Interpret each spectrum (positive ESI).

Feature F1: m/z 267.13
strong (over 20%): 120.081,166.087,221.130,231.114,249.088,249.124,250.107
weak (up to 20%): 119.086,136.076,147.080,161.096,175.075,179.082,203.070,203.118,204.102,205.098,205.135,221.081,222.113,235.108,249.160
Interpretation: No formula scored well. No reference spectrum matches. RT 149 s.

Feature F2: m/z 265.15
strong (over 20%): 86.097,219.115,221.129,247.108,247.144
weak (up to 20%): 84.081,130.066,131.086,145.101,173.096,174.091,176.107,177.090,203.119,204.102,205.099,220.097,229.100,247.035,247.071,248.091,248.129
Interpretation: By mass alone: 130.066 C9H8N+, 86.097 C5H12N+, 84.081 C5H10N+. No formula scored well. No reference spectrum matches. RT 155 s.

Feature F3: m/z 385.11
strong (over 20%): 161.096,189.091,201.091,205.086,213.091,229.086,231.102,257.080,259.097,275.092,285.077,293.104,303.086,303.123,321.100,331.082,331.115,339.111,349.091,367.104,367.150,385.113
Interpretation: Reads as calcium adduct ion (CaC15H25N2O5S+). (p = 0.70). RT 147 s.

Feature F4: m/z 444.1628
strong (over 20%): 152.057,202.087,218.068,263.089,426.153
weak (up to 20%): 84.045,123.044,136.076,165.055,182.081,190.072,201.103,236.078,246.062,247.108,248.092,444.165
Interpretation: By mass alone: 136.076 C8H10NO+, 84.045 C4H6NO+. No formula scored well. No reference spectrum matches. RT 144 s.

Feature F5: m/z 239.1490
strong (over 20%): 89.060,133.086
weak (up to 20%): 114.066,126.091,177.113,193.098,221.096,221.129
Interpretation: By mass alone: 126.091 C7H12NO+, 114.066 C4H8N3O+, 89.060 C4H9O2+. No formula scored well. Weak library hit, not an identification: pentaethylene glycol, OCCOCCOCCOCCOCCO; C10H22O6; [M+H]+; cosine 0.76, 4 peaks. RT 144 s.

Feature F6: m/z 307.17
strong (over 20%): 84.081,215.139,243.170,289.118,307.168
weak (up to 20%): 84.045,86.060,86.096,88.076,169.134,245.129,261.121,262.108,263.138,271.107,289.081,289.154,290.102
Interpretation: By mass alone: 169.134 C9H17N2O+, 86.096 C5H12N+, 86.060 C4H8NO+, 84.081 C5H10N+, 84.045 C4H6NO+. No formula scored well. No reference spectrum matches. RT 152 s.

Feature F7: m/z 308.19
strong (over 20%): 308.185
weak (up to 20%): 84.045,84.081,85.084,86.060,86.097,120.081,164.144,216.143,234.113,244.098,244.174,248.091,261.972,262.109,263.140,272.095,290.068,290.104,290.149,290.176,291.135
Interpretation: By mass alone: 164.144 C11H18N+, 120.081 C8H10N+, 86.097 C5H12N+, 86.060 C4H8NO+, 84.081 C5H10N+, 84.045 C4H6NO+. No formula scored well. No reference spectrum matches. RT 151 s.

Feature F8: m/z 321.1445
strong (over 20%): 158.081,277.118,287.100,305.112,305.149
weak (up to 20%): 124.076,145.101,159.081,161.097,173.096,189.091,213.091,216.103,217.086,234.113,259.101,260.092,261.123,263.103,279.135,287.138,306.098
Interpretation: By mass alone: 158.081 C7H12NO3+, 124.076 C7H10NO+. No formula scored well. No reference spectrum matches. RT 147 s.

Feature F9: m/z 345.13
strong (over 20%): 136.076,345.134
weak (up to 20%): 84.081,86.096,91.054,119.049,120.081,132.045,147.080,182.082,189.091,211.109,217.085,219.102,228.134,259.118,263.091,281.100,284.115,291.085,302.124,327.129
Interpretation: Reads as calcium adduct ion (CaC11H26N2O6Na+). (p = 0.55). RT 155 s.

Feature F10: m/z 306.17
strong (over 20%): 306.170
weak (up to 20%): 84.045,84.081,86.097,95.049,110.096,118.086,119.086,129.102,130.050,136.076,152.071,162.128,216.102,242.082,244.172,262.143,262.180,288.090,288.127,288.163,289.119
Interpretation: By mass alone: 162.128 C11H16N+, 152.071 C8H10NO2+, 136.076 C8H10NO+, 130.050 C5H8NO3+, 129.102 C6H13N2O+, 119.086 C9H11+, 118.086 C5H12NO2+, 110.096 C7H12N+, 95.049 C6H7O+, 86.097 C5H12N+, 84.081 C5H10N+, 84.045 C4H6NO+. No formula scored well. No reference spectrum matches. RT 146 s.

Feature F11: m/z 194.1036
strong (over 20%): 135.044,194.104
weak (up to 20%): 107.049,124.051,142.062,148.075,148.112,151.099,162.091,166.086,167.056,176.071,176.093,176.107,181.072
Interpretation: By mass alone: 148.112 C10H14N+, 124.051 C5H6N3O+. No formula scored well. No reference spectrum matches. RT 144 s.

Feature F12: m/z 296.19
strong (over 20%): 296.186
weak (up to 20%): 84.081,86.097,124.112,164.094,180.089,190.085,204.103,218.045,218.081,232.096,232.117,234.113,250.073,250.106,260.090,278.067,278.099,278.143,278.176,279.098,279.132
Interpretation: By mass alone: 124.112 C8H14N+, 86.097 C5H12N+, 84.081 C5H10N+. No formula scored well. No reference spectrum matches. RT 148 s.

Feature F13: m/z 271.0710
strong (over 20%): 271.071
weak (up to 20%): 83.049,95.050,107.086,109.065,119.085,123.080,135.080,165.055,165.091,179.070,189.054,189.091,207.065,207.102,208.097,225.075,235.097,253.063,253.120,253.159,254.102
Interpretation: By mass alone: 135.080 C9H11O+, 123.080 C8H11O+, 119.085 C9H11+, 109.065 C7H9O+, 107.086 C8H11+, 95.050 C6H7O+, 83.049 C5H7O+. No formula scored well. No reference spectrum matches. RT 155 s.

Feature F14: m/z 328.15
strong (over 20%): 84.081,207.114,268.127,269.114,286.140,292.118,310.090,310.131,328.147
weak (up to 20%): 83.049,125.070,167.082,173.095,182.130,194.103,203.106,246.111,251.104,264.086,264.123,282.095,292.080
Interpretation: By mass alone: 167.082 C8H11N2O2+, 84.081 C5H10N+, 83.049 C5H7O+. No formula scored well. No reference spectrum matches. RT 151 s.

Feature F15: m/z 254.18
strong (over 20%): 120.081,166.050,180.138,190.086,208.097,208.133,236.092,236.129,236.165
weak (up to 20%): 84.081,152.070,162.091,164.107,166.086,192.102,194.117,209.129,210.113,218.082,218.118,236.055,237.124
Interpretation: No formula scored well. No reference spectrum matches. RT 145 s.

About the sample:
Source given for the study: environmental samples
Acquired on: Q Exactive
Method: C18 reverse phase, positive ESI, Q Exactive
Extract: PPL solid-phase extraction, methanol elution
Latitude and longitude as deposited: 34.85 N, 121.42 W
Material: seawater dissolved organic matter
Data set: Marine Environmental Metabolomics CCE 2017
